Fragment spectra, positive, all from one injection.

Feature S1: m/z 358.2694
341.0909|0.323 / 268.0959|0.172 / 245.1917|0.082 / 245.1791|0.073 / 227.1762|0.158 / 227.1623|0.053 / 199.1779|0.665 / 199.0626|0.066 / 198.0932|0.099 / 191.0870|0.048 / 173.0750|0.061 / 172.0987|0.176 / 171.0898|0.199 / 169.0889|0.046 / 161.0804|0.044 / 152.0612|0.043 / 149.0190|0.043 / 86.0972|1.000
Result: Ion formula probably C18H36N3O4+. RT = 825 s.
Annotated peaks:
  86.0972: C5H12N+
  161.0804: C7H13O4+
  172.0987: C11H12N2+•
  191.0870: C15H11+
  227.1762: C12H23N2O2+
  245.1917: C17H25O+
Chance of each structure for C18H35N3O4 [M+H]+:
  Leu-leu-leu, CC(C)CC(N)C(=O)NC(CC(C)C)C(=O)NC(CC(C)C)C(=O)O 0.18
  Ile-Ile-Ile, CCC(C)C(N)C(=O)NC(C(=O)NC(C(=O)O)C(C)CC)C(C)CC 0.07
  Leu-Ile-Ile, CCC(C)C(NC(=O)C(NC(=O)C(N)CC(C)C)C(C)CC)C(=O)O 0.05
  Leucyl-leucyl-norleucine, CCCCC(NC(=O)C(CC(C)C)NC(=O)C(N)CC(C)C)C(=O)O 0.04
  Ile-Leu-Leu, CCC(C)C(N)C(=O)NC(CC(C)C)C(=O)NC(CC(C)C)C(=O)O 0.04
  other 0.62

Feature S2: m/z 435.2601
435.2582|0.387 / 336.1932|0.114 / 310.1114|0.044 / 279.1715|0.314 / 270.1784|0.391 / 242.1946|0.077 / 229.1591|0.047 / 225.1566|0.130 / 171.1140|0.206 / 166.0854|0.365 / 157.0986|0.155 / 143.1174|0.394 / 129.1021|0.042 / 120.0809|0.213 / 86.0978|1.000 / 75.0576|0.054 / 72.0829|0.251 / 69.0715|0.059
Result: Ion C22H35N4O5+, likely [M+H]+ of C22H34N4O5; structure open. RT = 825 s

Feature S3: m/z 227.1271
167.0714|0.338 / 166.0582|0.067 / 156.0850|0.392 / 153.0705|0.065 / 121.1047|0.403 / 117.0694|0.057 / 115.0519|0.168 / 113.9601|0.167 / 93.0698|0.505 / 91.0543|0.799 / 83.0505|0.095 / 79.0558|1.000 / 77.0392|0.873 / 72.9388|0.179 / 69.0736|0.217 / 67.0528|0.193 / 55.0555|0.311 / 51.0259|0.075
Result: Ion formula probably C12H19O4+. RT = 828 s.
Annotated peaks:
  55.0555: C4H7+
  77.0392: C6H5+
  91.0543: C7H7+
  93.0698: C7H9+
  117.0694: C9H9+
  167.0714: C9H11O3+

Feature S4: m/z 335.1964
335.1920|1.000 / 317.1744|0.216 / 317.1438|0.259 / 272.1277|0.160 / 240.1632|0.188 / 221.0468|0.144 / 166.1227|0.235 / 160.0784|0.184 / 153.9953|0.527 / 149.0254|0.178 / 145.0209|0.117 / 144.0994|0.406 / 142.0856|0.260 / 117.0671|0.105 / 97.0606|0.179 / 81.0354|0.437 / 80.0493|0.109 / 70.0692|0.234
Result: Low-mass fragments fit 80.0493 C5H6N+. RT = 828 s

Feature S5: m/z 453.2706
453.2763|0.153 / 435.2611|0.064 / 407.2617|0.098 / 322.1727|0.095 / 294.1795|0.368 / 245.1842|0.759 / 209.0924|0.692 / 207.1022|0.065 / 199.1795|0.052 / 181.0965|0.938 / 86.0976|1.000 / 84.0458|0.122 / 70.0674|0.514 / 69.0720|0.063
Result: Ion C22H37N4O6+, likely [M+H]+ of C22H36N4O6; structure open. RT = 830 s.
Annotated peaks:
  86.0976: C5H12N+
  181.0965: C9H13N2O2+
  199.1795: C11H23N2O+
  207.1022: C12H15O3+
  209.0924: C10H13N2O3+
  245.1842: C12H25N2O3+
  294.1795: C15H24N3O3+
  435.2611: C22H35N4O5+
  453.2763: C22H37N4O6+ precursor

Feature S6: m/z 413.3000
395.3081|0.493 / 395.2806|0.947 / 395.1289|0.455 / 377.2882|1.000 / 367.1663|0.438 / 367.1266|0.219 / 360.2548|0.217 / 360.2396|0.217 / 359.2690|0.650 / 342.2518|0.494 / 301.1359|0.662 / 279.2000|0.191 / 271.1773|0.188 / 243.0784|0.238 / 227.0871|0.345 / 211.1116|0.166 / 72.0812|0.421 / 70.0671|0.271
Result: Ion formula probably C22H41N2O5+. Another ion of the same compound would help confirm this. RT = 831 s

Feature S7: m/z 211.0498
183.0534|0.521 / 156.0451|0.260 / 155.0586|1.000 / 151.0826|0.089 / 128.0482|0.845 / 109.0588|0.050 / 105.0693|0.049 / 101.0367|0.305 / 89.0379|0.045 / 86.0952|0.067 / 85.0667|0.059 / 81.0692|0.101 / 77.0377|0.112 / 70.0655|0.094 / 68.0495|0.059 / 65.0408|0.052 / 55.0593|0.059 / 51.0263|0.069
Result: Composition C12H7N2O2+; not identified further. Another ion of the same compound would help confirm this. RT = 832 s

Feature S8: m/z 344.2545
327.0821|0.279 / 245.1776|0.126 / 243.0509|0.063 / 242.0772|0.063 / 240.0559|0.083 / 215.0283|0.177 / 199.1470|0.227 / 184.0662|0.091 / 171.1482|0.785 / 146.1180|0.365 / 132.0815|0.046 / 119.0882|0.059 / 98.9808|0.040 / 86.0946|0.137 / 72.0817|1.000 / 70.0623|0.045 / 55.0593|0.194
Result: Ion formula probably C17H34N3O4+. This spectrum alone may not be enough to confirm it. RT = 832 s.
Annotated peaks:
  72.0817: C4H10N+
  132.0815: C9H10N+
  146.1180: C7H16NO2+
  171.1482: C9H19N2O+
  199.1470: C15H19+
  245.1776: C16H23NO+•

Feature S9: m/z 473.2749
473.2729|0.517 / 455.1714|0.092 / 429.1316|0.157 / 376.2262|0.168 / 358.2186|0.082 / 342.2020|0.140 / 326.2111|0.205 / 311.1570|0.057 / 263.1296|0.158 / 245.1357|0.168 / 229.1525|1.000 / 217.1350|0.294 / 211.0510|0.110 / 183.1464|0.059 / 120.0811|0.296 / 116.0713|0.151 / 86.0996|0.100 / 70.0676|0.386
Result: Ion formula probably C25H37N4O5+. RT = 834 s.
Annotated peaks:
  116.0713: C5H10NO2+
  120.0811: C8H10N+
  211.0510: C12H7N2O2+
  217.1350: C13H17N2O+
  263.1296: C15H19O4+
  326.2111: C21H28NO2+
  342.2020: C16H28N3O5+
  473.2729: C25H37N4O5+ precursor

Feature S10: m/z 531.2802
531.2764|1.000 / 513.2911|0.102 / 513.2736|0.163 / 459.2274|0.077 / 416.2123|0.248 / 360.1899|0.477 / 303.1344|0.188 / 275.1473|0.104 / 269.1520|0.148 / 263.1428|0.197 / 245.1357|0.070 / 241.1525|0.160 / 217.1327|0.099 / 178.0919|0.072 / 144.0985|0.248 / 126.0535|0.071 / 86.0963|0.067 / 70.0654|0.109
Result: Low-mass fragments fit 86.0963 C5H12N+, 70.0654 C4H8N+. Often a marker: 70.0654 (proline immonium); isomers are possible. RT = 835 s

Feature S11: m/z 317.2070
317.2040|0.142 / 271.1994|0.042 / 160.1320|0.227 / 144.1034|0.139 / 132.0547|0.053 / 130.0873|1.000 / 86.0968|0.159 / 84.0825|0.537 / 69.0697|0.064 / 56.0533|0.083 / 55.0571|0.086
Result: Low-mass fragments fit 130.0873 C6H12NO2+, 86.0968 C5H12N+, 69.0697 C5H9+. Often a marker: 86.0968 (leucine or isoleucine immonium); isomers are possible. RT = 837 s

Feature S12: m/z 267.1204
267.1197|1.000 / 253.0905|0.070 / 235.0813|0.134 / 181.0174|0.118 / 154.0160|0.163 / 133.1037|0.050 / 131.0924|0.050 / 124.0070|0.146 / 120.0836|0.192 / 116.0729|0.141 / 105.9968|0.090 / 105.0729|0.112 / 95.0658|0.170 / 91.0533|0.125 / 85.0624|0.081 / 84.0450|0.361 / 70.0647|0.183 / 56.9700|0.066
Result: Low-mass fragments fit 84.0450 C4H6NO+, 70.0647 C4H8N+. Often a marker: 84.0450 (glutamate or glutamine fragment), 70.0647 (proline immonium); isomers are possible. RT = 839 s

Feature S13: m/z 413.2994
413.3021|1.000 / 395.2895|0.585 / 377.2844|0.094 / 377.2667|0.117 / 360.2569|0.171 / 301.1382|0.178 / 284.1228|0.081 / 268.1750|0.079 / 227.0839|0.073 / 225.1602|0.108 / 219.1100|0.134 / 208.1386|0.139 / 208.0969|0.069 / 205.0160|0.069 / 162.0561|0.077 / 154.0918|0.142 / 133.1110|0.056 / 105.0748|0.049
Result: Losses from the precursor: H2O to 395.2895. RT = 839 s

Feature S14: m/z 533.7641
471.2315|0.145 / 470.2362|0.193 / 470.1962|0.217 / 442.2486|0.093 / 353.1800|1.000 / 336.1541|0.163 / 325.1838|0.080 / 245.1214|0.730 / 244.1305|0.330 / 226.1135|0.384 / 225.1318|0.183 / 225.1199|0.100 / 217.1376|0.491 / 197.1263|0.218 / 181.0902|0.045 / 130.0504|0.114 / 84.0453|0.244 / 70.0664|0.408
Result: Low-mass fragments fit 130.0504 C5H8NO3+, 84.0453 C4H6NO+, 70.0664 C4H8N+. Often a marker: 84.0453 (glutamate or glutamine fragment), 70.0664 (proline immonium); isomers are possible. RT = 845 s

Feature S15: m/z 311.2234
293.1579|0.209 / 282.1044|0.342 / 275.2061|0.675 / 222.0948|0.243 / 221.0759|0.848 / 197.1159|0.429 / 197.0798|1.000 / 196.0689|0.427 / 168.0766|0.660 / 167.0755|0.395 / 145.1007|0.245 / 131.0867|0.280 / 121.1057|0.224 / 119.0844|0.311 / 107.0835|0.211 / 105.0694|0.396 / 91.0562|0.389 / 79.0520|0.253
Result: Low-mass fragments fit 105.0694 C8H9+. RT = 846 s

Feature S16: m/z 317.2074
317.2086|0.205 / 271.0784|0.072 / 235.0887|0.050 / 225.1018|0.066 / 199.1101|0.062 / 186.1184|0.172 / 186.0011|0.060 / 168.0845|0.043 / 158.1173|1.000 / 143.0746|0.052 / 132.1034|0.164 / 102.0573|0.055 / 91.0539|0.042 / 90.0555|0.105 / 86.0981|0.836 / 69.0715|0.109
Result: Ion formula probably C15H29N2O5+. A better scan would help confirm this. RT = 848 s

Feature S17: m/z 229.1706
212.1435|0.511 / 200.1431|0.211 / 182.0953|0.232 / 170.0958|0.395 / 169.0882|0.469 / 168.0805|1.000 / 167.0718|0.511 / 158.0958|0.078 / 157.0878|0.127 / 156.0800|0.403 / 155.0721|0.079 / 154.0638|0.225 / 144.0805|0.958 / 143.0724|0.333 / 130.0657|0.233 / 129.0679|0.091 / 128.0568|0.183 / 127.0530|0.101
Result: Ion C15H21N2+, likely [M+H]+ of C15H20N2; structure open. RT = 849 s.
Annotated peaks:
  127.0530: C10H7+
  130.0657: C9H8N+
  143.0724: C10H9N+•
  144.0805: C10H10N+
  156.0800: C11H10N+
  157.0878: C11H11N+•
  158.0958: C11H12N+
  169.0882: C12H11N+•
  170.0958: C12H12N+
  200.1431: C14H18N+
  212.1435: C15H18N+

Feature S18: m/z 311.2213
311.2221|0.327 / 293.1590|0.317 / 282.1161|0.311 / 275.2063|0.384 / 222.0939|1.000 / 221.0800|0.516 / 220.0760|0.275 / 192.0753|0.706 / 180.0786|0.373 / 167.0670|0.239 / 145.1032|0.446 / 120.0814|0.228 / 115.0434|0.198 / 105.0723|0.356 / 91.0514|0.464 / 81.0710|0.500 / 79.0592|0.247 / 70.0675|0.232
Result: Low-mass fragments fit 120.0814 C8H10N+, 81.0710 C6H9+. Often a marker: 120.0814 (phenylalanine immonium); isomers are possible. RT = 849 s

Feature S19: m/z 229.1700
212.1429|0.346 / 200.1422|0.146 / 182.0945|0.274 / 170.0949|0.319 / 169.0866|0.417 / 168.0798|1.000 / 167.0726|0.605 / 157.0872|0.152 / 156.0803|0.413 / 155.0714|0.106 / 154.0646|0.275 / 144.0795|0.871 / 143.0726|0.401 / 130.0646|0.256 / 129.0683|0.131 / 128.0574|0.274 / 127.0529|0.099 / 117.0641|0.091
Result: Composition C15H21N2+; not identified further. Another ion of the same compound would help confirm this. Much of the strong signal is not assigned to this ion. RT = 850 s

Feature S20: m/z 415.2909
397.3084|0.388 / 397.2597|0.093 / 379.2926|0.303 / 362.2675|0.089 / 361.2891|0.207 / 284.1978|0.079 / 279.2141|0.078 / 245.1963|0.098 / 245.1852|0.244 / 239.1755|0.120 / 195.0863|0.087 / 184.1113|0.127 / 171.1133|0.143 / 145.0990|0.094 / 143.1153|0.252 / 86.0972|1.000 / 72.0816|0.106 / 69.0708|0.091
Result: Low-mass fragments fit 86.0972 C5H12N+, 72.0816 C4H10N+, 69.0708 C5H9+. Often a marker: 86.0972 (leucine or isoleucine immonium); isomers are possible. RT = 850 s

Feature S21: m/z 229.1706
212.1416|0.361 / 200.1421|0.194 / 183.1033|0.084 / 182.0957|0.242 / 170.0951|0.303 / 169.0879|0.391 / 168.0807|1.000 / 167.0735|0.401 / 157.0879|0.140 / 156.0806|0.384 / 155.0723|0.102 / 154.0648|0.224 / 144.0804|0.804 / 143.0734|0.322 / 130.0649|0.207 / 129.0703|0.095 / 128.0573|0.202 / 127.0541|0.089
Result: Ion C15H21N2+, likely [M+H]+ of C15H20N2; structure open. RT = 851 s

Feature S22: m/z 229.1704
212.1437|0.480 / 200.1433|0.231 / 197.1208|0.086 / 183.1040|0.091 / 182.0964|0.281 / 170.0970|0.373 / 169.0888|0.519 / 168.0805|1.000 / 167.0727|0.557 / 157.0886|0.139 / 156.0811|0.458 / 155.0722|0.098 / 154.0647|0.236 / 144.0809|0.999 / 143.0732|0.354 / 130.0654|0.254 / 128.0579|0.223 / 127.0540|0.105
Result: Ion C15H21N2+, likely [M+H]+ of C15H20N2; structure open. RT = 852 s.
Annotated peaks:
  127.0540: C10H7+
  130.0654: C9H8N+
  143.0732: C10H9N+•
  144.0809: C10H10N+
  156.0811: C11H10N+
  157.0886: C11H11N+•
  169.0888: C12H11N+•
  170.0970: C12H12N+
  200.1433: C14H18N+
  212.1437: C15H18N+

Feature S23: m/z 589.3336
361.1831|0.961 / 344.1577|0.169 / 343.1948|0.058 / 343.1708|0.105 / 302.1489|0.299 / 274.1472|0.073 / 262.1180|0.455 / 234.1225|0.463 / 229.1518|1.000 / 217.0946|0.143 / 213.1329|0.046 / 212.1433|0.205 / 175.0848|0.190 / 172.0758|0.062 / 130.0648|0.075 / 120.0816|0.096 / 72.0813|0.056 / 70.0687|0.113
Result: Low-mass fragments fit 130.0648 C9H8N+, 120.0816 C8H10N+, 72.0813 C4H10N+. RT = 852 s

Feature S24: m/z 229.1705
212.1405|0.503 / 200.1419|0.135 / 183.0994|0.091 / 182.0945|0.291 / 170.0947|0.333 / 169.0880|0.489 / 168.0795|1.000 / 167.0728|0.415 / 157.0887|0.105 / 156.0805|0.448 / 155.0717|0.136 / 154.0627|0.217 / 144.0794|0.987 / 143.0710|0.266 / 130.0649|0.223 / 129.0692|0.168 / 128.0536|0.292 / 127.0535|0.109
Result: Ion formula probably C15H21N2+. This spectrum alone may not be enough to confirm it. RT = 854 s

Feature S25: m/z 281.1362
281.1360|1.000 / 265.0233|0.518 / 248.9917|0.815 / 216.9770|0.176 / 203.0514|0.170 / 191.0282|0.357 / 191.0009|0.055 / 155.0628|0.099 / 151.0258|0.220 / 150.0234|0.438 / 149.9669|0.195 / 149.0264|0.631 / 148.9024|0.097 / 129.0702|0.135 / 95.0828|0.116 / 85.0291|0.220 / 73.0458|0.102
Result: Ion formula probably C13H22NaO5+. Another ion of the same compound would help confirm this. Much of the strong signal is not assigned to this ion. RT = 854 s

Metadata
Source given for the study: vinegar
Instrument: Agilent 5977B,  TripleTOF5600
Material: commercial vinegar
Study: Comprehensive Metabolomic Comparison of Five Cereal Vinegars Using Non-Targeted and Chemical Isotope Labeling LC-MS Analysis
